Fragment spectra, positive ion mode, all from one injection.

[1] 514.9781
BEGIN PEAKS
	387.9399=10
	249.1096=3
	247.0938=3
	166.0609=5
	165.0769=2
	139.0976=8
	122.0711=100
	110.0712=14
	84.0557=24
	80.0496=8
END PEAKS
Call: Small ions: 139.0976 C6H11N4+, 122.0711 C6H8N3+, 110.0712 C5H8N3+, 84.0557 C3H6N3+, 80.0496 C5H6N+. No formula scored well. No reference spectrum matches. Observed at 2.8 min.

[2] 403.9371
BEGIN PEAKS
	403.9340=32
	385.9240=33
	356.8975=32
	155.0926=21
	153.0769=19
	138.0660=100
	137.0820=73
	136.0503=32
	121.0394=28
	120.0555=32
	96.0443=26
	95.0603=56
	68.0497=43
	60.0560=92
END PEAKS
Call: Small ions: 155.0926 C6H11N4O+, 153.0769 C6H9N4O+, 138.0660 C6H8N3O+, 137.0820 C6H9N4+, 120.0555 C6H6N3+, 96.0443 C5H6NO+, 95.0603 C5H7N2+, 68.0497 C4H6N+. No formula scored well. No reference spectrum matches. Observed at 2.8 min.

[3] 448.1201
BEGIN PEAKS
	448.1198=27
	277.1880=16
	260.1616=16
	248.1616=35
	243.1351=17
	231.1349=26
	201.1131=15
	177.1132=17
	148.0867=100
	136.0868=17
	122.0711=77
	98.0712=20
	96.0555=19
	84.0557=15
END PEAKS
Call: C17H23BrN9O+; most likely C17H22BrN9O as [M+H]+. No structure assigned. Observed at 2.8 min.
Chance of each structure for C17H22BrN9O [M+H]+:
  NCC1C(CNC(=O)c2cc(Br)c[nH]2)C(c2cnc(N)[nH]2)C1c1cnc(N)[nH]1 (in silico), p=0.11
  NCC1C(c2cnc(N)[nH]2)C(CNC(=O)c2cc(Br)c[nH]2)C1c1cnc(N)[nH]1 (in silico), p=0.03
  none of these, p=0.86
Assigned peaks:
  m/z 84.0557 C3H6N3+
  m/z 96.0555 C4H6N3+
  m/z 98.0712 C4H8N3+
  m/z 122.0711 C6H8N3+
  m/z 136.0868 C7H10N3+
  m/z 148.0867 C8H10N3+
  m/z 201.1131 C11H13N4+
  m/z 231.1349 C11H15N6+
  m/z 243.1351 C12H15N6+
  m/z 248.1616 C11H18N7+
  m/z 260.1616 C12H18N7+
  m/z 277.1880 C12H21N8+
  m/z 448.1198 precursor

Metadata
Source given for the study: environmental samples
Mass spectrometer: Q Exactive
Method: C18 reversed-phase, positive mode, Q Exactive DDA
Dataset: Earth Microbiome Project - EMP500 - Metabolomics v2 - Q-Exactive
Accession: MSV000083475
